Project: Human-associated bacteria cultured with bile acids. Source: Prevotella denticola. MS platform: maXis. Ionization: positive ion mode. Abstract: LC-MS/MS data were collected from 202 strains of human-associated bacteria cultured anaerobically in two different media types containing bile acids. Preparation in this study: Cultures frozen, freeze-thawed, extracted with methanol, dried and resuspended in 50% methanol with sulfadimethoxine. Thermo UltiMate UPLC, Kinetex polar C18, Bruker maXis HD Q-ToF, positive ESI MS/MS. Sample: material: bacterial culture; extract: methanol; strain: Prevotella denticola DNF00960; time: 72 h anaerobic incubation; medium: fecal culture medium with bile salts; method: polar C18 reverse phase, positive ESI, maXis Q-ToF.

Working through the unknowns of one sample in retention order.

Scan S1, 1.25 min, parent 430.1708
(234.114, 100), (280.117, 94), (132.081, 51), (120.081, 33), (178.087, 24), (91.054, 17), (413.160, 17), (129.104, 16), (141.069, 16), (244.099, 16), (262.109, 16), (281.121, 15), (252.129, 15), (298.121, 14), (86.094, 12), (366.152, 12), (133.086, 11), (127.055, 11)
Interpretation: The ion is C19H28NO10+. This scan alone may not settle the call.

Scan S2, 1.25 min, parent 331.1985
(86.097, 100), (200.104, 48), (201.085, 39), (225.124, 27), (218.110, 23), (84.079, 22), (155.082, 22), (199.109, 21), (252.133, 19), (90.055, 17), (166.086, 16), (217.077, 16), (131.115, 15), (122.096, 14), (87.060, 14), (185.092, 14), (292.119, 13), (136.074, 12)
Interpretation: C14H27N4O5+; most likely C14H26N4O5 as [M+H]+. No structure assigned. This scan alone may not settle the call.
Fragment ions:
  252.133 C12H18N3O3+ (C2H9NO2 lost)
  225.124 C11H17N2O3+
  200.104 C8H14N3O3+
  199.109 C9H15N2O3+
  185.092 C8H13N2O3+
  166.086 C9H12NO2+
  155.082 C7H11N2O2+
  122.096 C8H12N+
  90.055 C3H8NO2+
  86.097 C5H12N+

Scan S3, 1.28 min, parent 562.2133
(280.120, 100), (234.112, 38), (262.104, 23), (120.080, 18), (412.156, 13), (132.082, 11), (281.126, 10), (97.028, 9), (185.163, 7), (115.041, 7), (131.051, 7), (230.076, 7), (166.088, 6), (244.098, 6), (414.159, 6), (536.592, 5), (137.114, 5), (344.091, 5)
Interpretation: Tentative composition C24H36NO14+. This scan alone may not settle the call.

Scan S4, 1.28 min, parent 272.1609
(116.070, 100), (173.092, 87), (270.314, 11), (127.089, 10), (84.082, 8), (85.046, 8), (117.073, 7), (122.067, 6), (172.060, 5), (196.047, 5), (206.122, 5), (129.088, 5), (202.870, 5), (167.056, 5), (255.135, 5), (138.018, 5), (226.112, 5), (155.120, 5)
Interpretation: Tentatively Val-Gly-Pro, CC(C)C(N)C(=O)NCC(=O)N1CCCC1C(=O)O or a related isomer (C12H21N3O4, [M+H]+). Class: Carboxylic acids and derivatives.
Fragment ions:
  255.135 C12H19N2O4+ (NH3 lost)
  173.092 C7H13N2O3+ (C5H9NO lost)
  172.060 C7H10NO4+
  138.018 C6H4NO3+
  116.070 C5H10NO2+
  84.082 C5H10N+
Candidates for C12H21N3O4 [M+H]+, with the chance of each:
  40% Val-Gly-Pro, CC(C)C(N)C(=O)NCC(=O)N1CCCC1C(=O)O
  4% CC(C)(C)NC(=O)NCC(=O)N1CCCC1C(=O)O
  56% none of these

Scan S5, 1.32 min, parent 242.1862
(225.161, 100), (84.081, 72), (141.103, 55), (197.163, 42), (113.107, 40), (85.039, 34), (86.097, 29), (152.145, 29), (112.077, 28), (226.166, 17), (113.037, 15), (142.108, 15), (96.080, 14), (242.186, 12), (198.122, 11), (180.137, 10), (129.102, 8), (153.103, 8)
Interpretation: The ion is C12H24N3O2+. This scan alone may not settle the call.

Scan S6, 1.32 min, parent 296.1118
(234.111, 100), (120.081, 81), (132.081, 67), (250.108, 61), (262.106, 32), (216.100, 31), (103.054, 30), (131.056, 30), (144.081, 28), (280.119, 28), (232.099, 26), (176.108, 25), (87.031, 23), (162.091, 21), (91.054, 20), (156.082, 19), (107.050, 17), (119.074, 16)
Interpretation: Tentatively 2-[[(1R)-1-carboxy-2-phenylethyl]amino]pentanedioic acid, O=C(O)CCC(NC(Cc1ccccc1)C(=O)O)C(=O)O or a related isomer (C14H17NO6, [M+H]+).
Fragment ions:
  250.108 C13H16NO4+ (CH2O2 lost)
  234.111 C13H16NO3+ (CH2O3 lost)
  162.091 C10H12NO+
  144.081 C10H10N+
  132.081 C9H10N+
  120.081 C8H10N+
  119.074 C8H9N+•
  103.054 C8H7+
  91.054 C7H7+
Candidates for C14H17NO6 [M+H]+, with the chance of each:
  20% 2-[[(1R)-1-carboxy-2-phenylethyl]amino]pentanedioic acid, O=C(O)CCC(NC(Cc1ccccc1)C(=O)O)C(=O)O
  80% none of these

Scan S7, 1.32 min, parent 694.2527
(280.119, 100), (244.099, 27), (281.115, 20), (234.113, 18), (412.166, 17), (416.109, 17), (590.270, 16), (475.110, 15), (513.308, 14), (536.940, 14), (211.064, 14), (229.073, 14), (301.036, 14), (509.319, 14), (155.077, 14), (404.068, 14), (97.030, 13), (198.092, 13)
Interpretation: Tentative composition C29H44NO18+. This scan alone may not settle the call.
Fragment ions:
  475.110 C19H23O14+
  404.068 C11H18NO15+
  301.036 C15H9O7+
  281.115 C18H17O3+
  280.119 C14H18NO5+
  234.113 C13H16NO3+
  229.073 C13H11NO3+•
  211.064 C13H9NO2+•
  198.092 C13H12NO+

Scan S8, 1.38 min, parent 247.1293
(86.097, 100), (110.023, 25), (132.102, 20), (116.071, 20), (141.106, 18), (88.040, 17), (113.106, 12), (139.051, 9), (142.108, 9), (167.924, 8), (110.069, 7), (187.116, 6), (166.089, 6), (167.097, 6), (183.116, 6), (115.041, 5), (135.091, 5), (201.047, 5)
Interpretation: C10H19N2O5+; most likely C10H18N2O5 as [M+H]+. No structure assigned. Class: Carboxylic acids and derivatives.
Fragment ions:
  135.091 C8H11N2+
  132.102 C6H14NO2+
  116.071 C5H10NO2+
  110.023 C5H4NO2+
  88.040 C3H6NO2+
  86.097 C5H12N+
Candidates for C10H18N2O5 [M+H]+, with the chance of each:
  7% aspartylleucine, CC(C)CC(NC(=O)C(N)CC(=O)O)C(=O)O
  5% Leu-Asp, CC(C)CC(N)C(=O)NC(CC(=O)O)C(=O)O
  4% Asp-Ile, CCC(C)C(NC(=O)C(N)CC(=O)O)C(=O)O
  84% none of these

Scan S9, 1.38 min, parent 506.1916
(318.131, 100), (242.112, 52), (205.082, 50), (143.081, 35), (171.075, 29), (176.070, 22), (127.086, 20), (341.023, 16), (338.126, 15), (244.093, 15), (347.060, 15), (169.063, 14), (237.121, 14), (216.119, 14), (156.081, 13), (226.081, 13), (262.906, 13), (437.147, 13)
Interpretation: Fragments with one fitting formula: 156.081 C11H10N+. No confident formula. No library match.

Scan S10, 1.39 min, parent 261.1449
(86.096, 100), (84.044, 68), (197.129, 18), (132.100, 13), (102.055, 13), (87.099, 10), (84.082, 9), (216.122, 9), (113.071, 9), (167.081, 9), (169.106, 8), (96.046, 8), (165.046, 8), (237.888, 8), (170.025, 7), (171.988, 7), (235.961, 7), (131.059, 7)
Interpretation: C11H21N2O5+; most likely C11H20N2O5 as [M+H]+. No structure assigned.
Fragment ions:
  216.122 C10H18NO4+ (CH3NO lost)
  197.129 C10H17N2O2+ (CH2O2 + H2O lost)
  167.081 C8H11N2O2+ (C3H10O3 lost)
  113.071 C5H9N2O+
  102.055 C4H8NO2+
  86.096 C5H12N+
  84.044 C4H6NO+
Candidates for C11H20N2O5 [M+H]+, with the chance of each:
  15% Glu-Leu, CC(C)CC(NC(=O)C(N)CCC(=O)O)C(=O)O
  12% gamma-Glu-Ile, CCC(C)C(NC(=O)CCC(N)C(=O)O)C(=O)O
  4% gamma-Glutamylleucine, CC(C)CC(NC(=O)CCC(N)C(=O)O)C(=O)O
  69% none of these

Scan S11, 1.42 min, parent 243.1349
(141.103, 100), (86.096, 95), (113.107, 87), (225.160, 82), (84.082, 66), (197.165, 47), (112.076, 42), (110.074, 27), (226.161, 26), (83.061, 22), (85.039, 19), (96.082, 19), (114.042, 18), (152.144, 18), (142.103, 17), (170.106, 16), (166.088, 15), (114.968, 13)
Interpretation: C11H19N2O4+; most likely C11H18N2O4 as [M+H]+. No structure assigned.
Fragment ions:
  152.144 C10H18N+ (CHNO4 lost)
  141.103 C7H13N2O+
  113.107 C6H13N2+
  112.076 C6H10NO+
  96.082 C6H10N+
  86.096 C5H12N+
  85.039 C3H5N2O+
  84.082 C5H10N+
  83.061 C4H7N2+

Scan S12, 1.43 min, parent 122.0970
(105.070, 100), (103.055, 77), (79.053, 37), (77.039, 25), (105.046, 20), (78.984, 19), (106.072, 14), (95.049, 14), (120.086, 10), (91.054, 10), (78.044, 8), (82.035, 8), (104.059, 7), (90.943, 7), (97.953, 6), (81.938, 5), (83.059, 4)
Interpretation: Neutral losses: NH3 to 105.070, C2H7N to 77.039. Fragments with one fitting formula: 105.070 C8H9+, 91.054 C7H7+, 77.039 C6H5+. No confident formula. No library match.

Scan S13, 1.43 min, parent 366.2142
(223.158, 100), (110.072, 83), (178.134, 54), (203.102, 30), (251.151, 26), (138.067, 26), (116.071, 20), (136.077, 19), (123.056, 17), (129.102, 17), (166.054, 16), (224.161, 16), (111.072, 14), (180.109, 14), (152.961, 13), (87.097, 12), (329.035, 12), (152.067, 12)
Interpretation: Tentative composition C17H28N5O4+.
Fragment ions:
  251.151 C12H19N4O2+
  223.158 C13H21NO2+•
  203.102 C8H15N2O4+
  178.134 C10H16N3+
  152.067 C3H10N3O4+
  138.067 C6H8N3O+
  136.077 C8H10NO+
  129.102 C6H13N2O+
  116.071 C5H10NO2+
Candidates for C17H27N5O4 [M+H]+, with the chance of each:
  21% CCC(C)C(NC(=O)C(N)Cc1cnc[nH]1)C(=O)N1CCCC1C(=O)O
  11% CC(C)CC(NC(=O)C(N)Cc1cnc[nH]1)C(=O)N1CCCC1C(=O)O
  11% CCC(C)C(N)C(=O)NC(Cc1cnc[nH]1)C(=O)N1CCCC1C(=O)O
  4% CC(C)CC(N)C(=O)NC(Cc1cnc[nH]1)C(=O)N1CCCC1C(=O)O
  53% none of these

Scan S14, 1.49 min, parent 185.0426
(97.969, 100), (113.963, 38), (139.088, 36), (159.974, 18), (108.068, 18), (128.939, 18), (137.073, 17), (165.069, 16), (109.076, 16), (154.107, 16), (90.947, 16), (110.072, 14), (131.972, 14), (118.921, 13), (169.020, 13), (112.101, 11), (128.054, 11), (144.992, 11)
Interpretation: No confident formula. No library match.

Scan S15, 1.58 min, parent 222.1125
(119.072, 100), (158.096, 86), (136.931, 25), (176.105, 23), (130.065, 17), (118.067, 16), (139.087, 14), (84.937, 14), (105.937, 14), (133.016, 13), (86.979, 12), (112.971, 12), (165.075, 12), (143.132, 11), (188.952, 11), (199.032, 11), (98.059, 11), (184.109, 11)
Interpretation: C12H16NO3+; most likely C12H15NO3 as [M+H]+. No structure assigned.

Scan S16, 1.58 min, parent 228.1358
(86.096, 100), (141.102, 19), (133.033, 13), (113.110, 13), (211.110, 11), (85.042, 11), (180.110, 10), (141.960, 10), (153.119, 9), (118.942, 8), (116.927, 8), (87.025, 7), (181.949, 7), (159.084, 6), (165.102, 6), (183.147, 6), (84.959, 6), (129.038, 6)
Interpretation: [M+Na]+ of C13H19NO; best candidate, uncertain: CCN(CC)CCC(=O)c1ccccc1.
Fragment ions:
  211.110 C13H16NaO+ (NH3 lost)
  86.096 C5H12N+
Candidates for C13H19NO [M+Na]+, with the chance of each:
  54% CCN(CC)CCC(=O)c1ccccc1
  46% none of these

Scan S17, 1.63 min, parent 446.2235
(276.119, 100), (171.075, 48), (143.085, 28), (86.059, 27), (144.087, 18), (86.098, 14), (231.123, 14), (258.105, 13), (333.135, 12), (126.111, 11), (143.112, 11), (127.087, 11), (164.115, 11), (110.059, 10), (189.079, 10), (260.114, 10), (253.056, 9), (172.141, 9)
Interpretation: C18H32N5O8+; most likely C18H31N5O8 as [M+H]+. No structure assigned. This scan alone may not settle the call.
Fragment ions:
  276.119 C10H18N3O6+
  260.114 C11H18NO6+
  231.123 C11H19O5+
  189.079 C11H11NO2+•
  143.085 C11H11+
  127.087 C6H11N2O+
  110.059 C4H6N4+•

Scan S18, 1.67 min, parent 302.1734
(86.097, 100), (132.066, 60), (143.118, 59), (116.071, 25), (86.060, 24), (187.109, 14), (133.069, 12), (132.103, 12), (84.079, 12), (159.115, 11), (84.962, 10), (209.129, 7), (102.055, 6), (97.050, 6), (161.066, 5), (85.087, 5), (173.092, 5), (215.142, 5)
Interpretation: Fragments with one fitting formula: 132.103 C6H14NO2+, 132.066 C5H10NO3+, 116.071 C5H10NO2+, 102.055 C4H8NO2+, 86.097 C5H12N+, 86.060 C4H8NO+. No confident formula. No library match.

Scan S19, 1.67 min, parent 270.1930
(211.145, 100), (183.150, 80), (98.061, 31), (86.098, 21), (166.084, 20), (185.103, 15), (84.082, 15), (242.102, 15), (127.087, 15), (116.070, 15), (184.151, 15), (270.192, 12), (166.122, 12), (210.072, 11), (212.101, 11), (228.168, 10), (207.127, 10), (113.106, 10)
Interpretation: Tentative composition C12H24N5O2+.
Fragment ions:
  270.192 precursor
  211.145 C11H19N2O2+ (CH5N3 lost)
  185.103 C7H13N4O2+ (C5H11N lost)
  183.150 C10H19N2O+ (C2H5N3O lost)
  166.122 C10H16NO+
  166.084 C7H10N4O+•
  127.087 C6H11N2O+
  116.070 C5H10NO2+
  113.106 C6H13N2+
Candidates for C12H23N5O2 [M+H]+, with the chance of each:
  40% cyclo(L-Leu-Arg), CC(C)CC1NC(=O)C(CCCNC(=N)N)NC1=O
  60% none of these

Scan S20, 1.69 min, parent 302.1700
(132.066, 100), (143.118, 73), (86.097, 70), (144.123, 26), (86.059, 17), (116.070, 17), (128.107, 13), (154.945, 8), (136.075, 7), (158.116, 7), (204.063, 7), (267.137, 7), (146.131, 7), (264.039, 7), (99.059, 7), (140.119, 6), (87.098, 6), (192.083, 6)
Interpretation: C13H24N3O5+; most likely C13H23N3O5 as [M+H]+. No structure assigned. This scan alone may not settle the call.
Fragment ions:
  143.118 C7H15N2O+
  136.075 C8H10NO+
  132.066 C5H10NO3+
  128.107 C7H14NO+
  116.070 C5H10NO2+
  86.097 C5H12N+
Candidates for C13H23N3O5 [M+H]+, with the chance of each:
  14% CC(C)CC(NC(=O)CN)C(=O)N1CC(O)CC1C(=O)O
  3% CCC(C)C(NC(=O)CN)C(=O)N1CC(O)CC1C(=O)O (in silico)
  83% none of these

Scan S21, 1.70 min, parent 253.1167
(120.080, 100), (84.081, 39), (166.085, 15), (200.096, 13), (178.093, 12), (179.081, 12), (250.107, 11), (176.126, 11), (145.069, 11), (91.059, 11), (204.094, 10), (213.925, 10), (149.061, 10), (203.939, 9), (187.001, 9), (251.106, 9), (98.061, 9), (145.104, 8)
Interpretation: C12H17N2O4+; most likely C12H16N2O4 as [M+H]+. No structure assigned. This scan alone may not settle the call.
Fragment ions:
  179.081 C9H11N2O2+ (C3H6O2 lost)
  120.080 C8H10N+
  98.061 C5H8NO+
  84.081 C5H10N+

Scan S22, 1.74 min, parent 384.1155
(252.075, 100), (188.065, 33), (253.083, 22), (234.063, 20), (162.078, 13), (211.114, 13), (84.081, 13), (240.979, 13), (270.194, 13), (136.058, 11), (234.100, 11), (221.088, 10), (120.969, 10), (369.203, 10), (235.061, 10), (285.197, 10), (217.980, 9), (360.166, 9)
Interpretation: [M+H]+ of C14H17N5O8; best candidate, uncertain: S-N6-succinyladenosine, O=C(O)CC(Nc1ncnc2c1ncn2C1OC(CO)C(O)C1O)C(=O)O.
Fragment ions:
  253.083 C11H13N2O5+
  252.075 C11H12N2O5+•
  234.063 C9H8N5O3+
  221.088 C6H13N4O5+
  162.078 C7H8N5+
  84.081 C5H10N+
Candidates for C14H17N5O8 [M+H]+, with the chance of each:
  53% S-N6-succinyladenosine, O=C(O)CC(Nc1ncnc2c1ncn2C1OC(CO)C(O)C1O)C(=O)O
  8% Nc1nc2c(c(=O)[nH]1)n(CC=CC(=O)O)c(=O)n2C1OC(CO)C(O)C1O
  39% none of these

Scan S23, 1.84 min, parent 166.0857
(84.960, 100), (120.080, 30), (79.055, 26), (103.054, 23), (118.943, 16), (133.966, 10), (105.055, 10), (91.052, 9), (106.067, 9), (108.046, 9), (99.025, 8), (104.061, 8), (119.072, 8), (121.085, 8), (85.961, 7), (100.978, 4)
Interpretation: The ion is C9H12NO2+. This scan alone may not settle the call. Much of the strong signal is not assigned to this ion.

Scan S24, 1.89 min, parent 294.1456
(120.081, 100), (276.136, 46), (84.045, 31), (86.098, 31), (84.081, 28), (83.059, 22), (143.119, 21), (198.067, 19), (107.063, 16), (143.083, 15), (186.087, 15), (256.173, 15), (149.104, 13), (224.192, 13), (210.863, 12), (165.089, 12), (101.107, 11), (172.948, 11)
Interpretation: C14H20N3O4+; most likely C14H19N3O4 as [M+H]+. No structure assigned. This scan alone may not settle the call.
Fragment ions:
  186.087 C7H12N3O3+
  165.089 C8H11N3O+•
  143.119 C7H15N2O+
  120.081 C8H10N+
  101.107 C5H13N2+
  84.081 C5H10N+
  84.045 C4H6NO+
  83.059 C4H7N2+
Candidates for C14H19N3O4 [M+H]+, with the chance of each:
  19% Gln-Phe, NC(=O)CCC(N)C(=O)NC(Cc1ccccc1)C(=O)O
  3% NC(=O)C(Cc1ccccc1)NC(=O)CCC(N)C(=O)O
  78% none of these

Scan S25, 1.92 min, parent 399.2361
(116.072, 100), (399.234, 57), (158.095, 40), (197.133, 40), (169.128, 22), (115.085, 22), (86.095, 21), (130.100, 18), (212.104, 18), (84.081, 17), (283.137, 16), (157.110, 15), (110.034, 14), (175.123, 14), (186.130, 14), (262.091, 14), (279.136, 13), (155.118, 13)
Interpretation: The ion is C17H31N6O5+. This scan alone may not settle the call.
